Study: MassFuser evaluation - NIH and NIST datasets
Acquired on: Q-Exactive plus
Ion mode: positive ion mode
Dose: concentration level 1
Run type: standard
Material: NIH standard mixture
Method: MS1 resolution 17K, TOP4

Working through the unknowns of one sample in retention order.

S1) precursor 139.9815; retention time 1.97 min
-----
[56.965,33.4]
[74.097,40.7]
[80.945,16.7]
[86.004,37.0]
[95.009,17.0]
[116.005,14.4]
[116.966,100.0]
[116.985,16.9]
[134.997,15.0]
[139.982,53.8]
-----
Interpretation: Likely inorganic or metal-containing ion. A better scan would help confirm this.

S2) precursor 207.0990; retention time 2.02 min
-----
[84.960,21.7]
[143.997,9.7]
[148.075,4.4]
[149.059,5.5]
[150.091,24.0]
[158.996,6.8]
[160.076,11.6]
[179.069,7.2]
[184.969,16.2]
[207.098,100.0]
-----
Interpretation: Composition C10H16NaO3+; not identified further. This ion alone may not settle the call.

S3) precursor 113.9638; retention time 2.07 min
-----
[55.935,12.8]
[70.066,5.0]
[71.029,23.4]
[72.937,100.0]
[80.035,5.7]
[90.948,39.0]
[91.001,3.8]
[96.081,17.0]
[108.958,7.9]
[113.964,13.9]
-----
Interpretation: Likely iron adduct ion: FeC2H4NO+.

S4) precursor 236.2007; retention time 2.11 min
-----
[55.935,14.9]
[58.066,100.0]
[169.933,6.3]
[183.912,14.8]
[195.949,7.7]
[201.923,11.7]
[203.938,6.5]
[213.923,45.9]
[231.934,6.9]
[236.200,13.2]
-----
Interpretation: Ion formula probably C15H26NO+.

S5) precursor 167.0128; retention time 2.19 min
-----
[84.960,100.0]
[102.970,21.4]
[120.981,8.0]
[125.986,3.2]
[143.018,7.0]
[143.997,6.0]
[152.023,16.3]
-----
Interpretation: Likely inorganic or metal-containing ion.

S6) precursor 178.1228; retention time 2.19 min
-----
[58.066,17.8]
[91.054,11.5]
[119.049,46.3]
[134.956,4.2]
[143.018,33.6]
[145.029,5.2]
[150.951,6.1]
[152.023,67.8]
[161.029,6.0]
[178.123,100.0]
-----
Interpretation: C11H16NO+; most likely C11H16NO as [M]+. No structure assigned.

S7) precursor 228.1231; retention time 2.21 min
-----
[61.011,6.8]
[109.101,9.6] [C8H13+]
[125.097,7.8] [C8H13O+]
[128.951,8.0]
[155.070,23.7] [C8H11O3+ (C3H7NO lost)]
[163.941,13.1]
[181.951,5.5]
[183.065,100.0] [C9H11O4+ (C2H7N lost)]
[184.069,5.3]
[204.965,6.3]
-----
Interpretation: C11H18NO4+; most likely C11H14O4 as [M+NH4]+. No structure assigned.

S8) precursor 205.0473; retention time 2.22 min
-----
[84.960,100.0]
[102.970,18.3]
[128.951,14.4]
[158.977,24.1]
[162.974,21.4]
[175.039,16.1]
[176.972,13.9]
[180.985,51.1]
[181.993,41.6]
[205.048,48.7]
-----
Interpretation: Composition C9H10NaO4+; not identified further. This ion alone may not settle the call. Much of the strong signal is not assigned to this ion.

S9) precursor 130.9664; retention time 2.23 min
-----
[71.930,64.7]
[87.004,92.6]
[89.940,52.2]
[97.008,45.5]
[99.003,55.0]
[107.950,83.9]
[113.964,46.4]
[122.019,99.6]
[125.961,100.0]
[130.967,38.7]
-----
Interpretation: Likely iron adduct ion: FeC2H5NO2+.

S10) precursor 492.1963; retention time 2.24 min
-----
[147.045,5.2] [C9H7O2+]
[206.082,8.0] [C11H12NO3+]
[234.076,21.3] [C12H12NO4+]
[262.071,100.0] [C13H12NO5+]
[263.076,8.3]
[317.065,16.8]
[331.082,13.5] [C17H15O7+]
-----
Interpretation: Ion formula probably C23H30N3O9+.

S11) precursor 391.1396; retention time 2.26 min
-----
[71.086,18.4] [C5H11+]
[149.023,100.0] [C8H5O3+]
[190.086,46.0]
[257.045,83.9] [C14H9O5+]
[267.101,18.3] [C17H15O3+]
[269.086,19.2]
[269.116,26.0]
[275.055,17.0] [C14H11O6+]
[303.049,94.9] [C15H11O7+ (C5H12O lost)]
[373.129,17.8] [C20H21O7+ (H2O lost)]
-----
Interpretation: Ion formula probably C20H23O8+. This spectrum alone may not be enough to confirm it.

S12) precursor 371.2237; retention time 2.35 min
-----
[123.080,37.6] [C8H11O+]
[133.101,16.0] [C10H13+]
[137.096,11.2] [C9H13O+]
[190.086,41.0]
[191.090,17.5]
[191.143,15.2] [C13H19O+]
[215.144,20.7] [C15H19O+]
[353.121,17.0]
[353.215,10.3]
[371.224,100.0] [C23H31O4+ precursor]
-----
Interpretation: Ion formula probably C23H31O4+.

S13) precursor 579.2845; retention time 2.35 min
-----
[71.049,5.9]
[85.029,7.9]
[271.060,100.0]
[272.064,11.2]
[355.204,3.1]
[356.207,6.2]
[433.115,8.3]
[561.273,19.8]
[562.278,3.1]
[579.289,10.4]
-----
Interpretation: Losses from the precursor: H2O to 561.273. Small ions: 85.029 C4H5O2+, 71.049 C4H7O+. Ranked ion formulas (unconfirmed): C28H43N4O7S+ 0.22.

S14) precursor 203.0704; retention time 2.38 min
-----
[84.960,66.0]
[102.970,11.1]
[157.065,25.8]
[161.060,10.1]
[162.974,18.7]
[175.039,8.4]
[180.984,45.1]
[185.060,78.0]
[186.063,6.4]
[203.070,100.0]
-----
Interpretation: C12H11O3+; most likely C12H10O3 as [M+H]+. No structure assigned.

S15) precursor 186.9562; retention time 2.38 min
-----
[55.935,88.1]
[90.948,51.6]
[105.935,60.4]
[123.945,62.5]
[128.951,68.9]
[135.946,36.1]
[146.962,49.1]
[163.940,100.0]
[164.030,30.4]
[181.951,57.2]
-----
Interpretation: Likely inorganic or metal-containing ion.
